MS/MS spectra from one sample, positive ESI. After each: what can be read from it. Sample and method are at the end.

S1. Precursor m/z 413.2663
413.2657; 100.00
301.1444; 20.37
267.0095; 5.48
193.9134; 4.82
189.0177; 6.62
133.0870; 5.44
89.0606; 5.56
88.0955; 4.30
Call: The ion is C24H38NaO4+. tR 8.6 min.

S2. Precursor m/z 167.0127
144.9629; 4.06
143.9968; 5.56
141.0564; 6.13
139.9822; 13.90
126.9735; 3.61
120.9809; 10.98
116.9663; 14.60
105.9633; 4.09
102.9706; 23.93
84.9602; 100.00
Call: Likely inorganic or metal-containing ion. Estimated probability 0.80. tR 8.6 min.

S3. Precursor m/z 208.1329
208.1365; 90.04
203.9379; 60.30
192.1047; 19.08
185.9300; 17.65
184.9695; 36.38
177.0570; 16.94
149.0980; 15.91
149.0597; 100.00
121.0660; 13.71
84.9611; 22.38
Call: Neutral losses: C3H9N to 149.0597. tR 8.7 min.

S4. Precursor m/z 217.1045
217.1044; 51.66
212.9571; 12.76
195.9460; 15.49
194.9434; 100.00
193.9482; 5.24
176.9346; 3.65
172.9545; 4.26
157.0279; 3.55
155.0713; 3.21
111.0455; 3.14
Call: Likely inorganic or metal-containing ion. Estimated probability 0.80. tR 8.9 min.

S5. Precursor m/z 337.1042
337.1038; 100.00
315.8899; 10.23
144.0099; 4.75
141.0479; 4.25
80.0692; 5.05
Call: The ion is C18H18NaO5+. This ion alone may not settle the call. tR 8.9 min.

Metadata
Organism or sample type: Homo sapiens
Acquired on: Q Exactive
Preparation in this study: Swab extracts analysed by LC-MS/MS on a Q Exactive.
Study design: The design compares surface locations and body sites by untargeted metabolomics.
Run details: area: left; material: skin swab
Data set: MS Human habitat Group 3
